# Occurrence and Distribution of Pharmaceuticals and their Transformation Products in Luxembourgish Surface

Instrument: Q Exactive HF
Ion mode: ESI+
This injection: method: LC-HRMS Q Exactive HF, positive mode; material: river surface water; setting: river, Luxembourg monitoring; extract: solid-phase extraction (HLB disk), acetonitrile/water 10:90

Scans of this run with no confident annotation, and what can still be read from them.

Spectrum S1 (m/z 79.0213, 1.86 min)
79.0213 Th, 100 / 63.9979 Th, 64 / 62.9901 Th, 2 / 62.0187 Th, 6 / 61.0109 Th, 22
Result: C2H6OS, seen as [M+H]+; assigned to Dimethyl sulfoxide, C[S+](C)[O-].
Candidates for C2H6OS [M+H]+, with the chance of each: Dimethyl sulfoxide, C[S+](C)[O-], p=0.90; other, p=0.10
Annotated peaks: 79.0213 = C2H7OS+ precursor; 61.0109 = C2H5S+ (loss of H2O)

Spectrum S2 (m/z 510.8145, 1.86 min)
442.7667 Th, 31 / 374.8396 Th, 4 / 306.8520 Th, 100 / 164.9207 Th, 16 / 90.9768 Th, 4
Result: Reads as inorganic or metal-containing ion.

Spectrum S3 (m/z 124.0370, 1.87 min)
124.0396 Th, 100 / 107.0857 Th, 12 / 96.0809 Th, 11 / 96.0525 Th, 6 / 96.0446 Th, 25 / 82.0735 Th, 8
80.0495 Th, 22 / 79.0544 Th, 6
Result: No annotation.

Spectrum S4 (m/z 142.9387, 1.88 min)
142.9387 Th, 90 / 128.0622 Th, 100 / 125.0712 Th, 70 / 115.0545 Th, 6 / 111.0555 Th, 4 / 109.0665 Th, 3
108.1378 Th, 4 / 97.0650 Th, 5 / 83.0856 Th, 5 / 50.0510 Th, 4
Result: No annotation.

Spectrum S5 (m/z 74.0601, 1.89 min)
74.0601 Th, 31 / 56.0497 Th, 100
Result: C3H8NO+; most likely C3H7NO as [M+H]+. No structure assigned.
Candidates for C3H7NO [M+H]+, with the chance of each: Aminoacetone, CC(=O)CN, p=0.24; Acetone oxime, CC(C)=NO, p=0.06; N-Methylacetamide, CNC(C)=O, p=0.03; 3-Aminopropanal, NCCC=O, p=0.03; other, p=0.64
Annotated peaks: 74.0601 = C3H8NO+ precursor; 56.0497 = C3H6N+ (loss of H2O)

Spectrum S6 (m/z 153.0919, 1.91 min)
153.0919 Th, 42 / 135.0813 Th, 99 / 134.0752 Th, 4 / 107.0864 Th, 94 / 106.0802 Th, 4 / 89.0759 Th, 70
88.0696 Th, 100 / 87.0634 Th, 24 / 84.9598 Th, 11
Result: Ion formula probably C9H13O2+. A better scan would help confirm this.

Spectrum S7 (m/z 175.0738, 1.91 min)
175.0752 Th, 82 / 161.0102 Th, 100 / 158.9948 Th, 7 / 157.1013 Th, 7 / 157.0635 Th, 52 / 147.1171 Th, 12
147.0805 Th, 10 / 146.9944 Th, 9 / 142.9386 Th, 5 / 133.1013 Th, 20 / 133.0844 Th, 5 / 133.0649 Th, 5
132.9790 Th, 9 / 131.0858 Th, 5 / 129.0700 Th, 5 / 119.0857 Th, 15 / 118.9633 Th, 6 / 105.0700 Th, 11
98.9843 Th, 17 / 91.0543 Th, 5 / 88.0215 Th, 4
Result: C11H11O2+; most likely C11H10O2 as [M+H]+. No structure assigned.

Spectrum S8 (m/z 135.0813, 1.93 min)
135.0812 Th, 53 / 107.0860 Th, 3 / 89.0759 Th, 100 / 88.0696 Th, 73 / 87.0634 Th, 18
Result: Ion formula probably C9H11O+. A better scan would help confirm this.

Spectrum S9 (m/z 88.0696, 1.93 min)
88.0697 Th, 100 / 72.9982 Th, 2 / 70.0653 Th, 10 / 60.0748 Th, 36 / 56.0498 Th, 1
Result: Neutral losses: CO to 60.0748.

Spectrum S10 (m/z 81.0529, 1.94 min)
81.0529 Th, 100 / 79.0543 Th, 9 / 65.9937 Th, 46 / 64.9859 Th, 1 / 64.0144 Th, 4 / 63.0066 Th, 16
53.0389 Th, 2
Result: Ion formula probably C5H6N+. The selected precursor is its M+1 isotope peak.

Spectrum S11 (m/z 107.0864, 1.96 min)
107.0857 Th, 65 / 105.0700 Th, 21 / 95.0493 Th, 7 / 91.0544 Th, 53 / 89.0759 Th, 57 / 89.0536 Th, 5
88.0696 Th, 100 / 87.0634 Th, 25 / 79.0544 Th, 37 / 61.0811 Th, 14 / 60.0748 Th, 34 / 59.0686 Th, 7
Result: Neutral losses: H2O to 89.0759, C2H4 to 79.0544. Low-mass fragments fit 105.0700 C8H9+, 91.0544 C7H7+, 79.0544 C6H7+.

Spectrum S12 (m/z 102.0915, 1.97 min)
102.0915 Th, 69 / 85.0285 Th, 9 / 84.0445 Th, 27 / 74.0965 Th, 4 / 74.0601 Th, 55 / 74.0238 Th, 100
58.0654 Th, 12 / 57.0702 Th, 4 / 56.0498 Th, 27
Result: The ion is C5H12NO+.

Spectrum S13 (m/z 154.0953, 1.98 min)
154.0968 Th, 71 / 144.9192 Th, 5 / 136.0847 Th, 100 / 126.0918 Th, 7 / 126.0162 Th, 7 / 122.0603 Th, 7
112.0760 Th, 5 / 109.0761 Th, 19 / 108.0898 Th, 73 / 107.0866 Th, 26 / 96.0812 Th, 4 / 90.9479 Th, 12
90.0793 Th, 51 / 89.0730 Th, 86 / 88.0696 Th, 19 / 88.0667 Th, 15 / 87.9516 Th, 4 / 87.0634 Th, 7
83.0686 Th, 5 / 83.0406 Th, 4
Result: Neutral losses: H2O to 136.0847, CH2O2 to 108.0898, CH2O2 + H2O to 90.0793.

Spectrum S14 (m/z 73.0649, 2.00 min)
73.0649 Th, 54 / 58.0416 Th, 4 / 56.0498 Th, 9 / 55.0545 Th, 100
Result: C4H9O+; most likely C4H8O as [M+H]+. No structure assigned.
Candidates for C4H8O [M+H]+, with the chance of each: Butanone, CCC(C)=O, p=0.47; 2-methylpropanal, CC(C)C=O, p=0.11; other, p=0.42
Annotated peaks: 73.0649 = C4H9O+ precursor; 55.0545 = C4H7+ (loss of H2O)

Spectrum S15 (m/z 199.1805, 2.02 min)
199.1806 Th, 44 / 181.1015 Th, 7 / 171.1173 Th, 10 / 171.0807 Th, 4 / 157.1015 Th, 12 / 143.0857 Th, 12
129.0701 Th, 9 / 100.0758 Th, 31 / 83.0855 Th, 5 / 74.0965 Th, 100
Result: Tentatively 3-cyclohexyl-1,1-diethylurea, CCN(CC)C(=O)NC1CCCCC1 or a related isomer (C11H22N2O, [M+H]+).
Candidates for C11H22N2O [M+H]+, with the chance of each: 3-cyclohexyl-1,1-diethylurea, CCN(CC)C(=O)NC1CCCCC1, p=0.27; other, p=0.73
Annotated peaks: 199.1806 = C11H23N2O+ precursor; 100.0758 = C5H10NO+ (loss of C6H13N); 83.0855 = C6H11+; 74.0965 = C4H12N+

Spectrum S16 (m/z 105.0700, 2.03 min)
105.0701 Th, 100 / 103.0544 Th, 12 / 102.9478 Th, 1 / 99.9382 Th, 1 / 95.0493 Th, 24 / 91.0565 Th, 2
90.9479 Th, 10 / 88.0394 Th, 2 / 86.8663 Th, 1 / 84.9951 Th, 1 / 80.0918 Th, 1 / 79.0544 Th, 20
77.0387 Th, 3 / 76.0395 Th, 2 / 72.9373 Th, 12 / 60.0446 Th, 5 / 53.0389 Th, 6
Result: The ion is C8H9+.
